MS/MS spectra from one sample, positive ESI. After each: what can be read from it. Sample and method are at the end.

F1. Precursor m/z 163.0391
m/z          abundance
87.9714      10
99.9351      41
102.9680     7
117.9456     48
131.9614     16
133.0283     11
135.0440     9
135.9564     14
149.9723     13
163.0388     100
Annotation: Reads as inorganic or metal-containing ion. Retention 14.4 min.

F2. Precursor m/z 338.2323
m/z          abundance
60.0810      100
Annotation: Composition C19H32NO4+; not identified further. A better scan would help confirm this. Retention 14.4 min.
Assigned peaks: 60.0810 = C3H10N+

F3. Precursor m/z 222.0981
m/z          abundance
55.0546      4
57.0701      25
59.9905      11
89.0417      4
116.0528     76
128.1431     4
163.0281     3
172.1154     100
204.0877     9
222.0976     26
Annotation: Tentatively hydroxy N,N-dibutylcarbamodithioate, CCCCN(CCCC)C(=S)SO (C9H19NOS2, [M+H]+). Class: Organonitrogen compounds. Retention 14.4 min.
Assigned peaks: 222.0976 = precursor; 204.0877 = C9H18NS2+; 172.1154 = C9H18NS+; 128.1431 = C8H18N+; 116.0528 = C5H10NS+; 89.0417 = C4H9S+; 59.9905 = CH2NS+; 57.0701 = C4H9+
Chance of each structure for C9H19NOS2 [M+H]+: hydroxy N,N-dibutylcarbamodithioate, CCCCN(CCCC)C(=S)SO, p=0.60; other, p=0.40

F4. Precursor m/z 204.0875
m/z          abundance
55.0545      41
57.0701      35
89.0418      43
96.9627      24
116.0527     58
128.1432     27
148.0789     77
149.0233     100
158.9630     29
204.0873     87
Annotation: Composition C9H18NS2+; not identified further. Another ion of the same compound would help confirm this. Retention 14.4 min.
Assigned peaks: 204.0873 = precursor; 128.1432 = C8H18N+; 116.0527 = C5H10NS+; 89.0418 = C4H9S+; 57.0701 = C4H9+; 55.0545 = C4H7+

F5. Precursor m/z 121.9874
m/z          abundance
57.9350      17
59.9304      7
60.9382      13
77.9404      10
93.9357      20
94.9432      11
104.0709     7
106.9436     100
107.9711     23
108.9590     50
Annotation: Reads as inorganic or metal-containing ion. Retention 14.4 min.

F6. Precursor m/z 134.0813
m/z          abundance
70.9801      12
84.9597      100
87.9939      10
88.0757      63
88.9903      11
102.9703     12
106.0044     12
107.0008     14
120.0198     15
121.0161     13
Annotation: Ion C5H12NO3+, likely [M+H]+ of C5H11NO3; structure open. Some main peaks are unassigned, so the spectrum may be mixed. Retention 14.4 min.

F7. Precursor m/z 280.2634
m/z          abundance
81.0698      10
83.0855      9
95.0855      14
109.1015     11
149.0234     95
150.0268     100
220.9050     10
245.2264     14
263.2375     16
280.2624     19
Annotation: Tentative composition C18H34NO+. Some main peaks are unassigned, so the spectrum may be mixed. Retention 14.4 min.

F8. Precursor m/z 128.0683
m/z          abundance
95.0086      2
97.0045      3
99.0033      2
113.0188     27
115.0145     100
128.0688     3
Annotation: Composition C4H11NNaO2+; not identified further. Another ion of the same compound would help confirm this. Some main peaks are unassigned, so the spectrum may be mixed. Retention 14.4 min.

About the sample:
Study organism: Mus musculus
MS platform: Q Exactive HF
Study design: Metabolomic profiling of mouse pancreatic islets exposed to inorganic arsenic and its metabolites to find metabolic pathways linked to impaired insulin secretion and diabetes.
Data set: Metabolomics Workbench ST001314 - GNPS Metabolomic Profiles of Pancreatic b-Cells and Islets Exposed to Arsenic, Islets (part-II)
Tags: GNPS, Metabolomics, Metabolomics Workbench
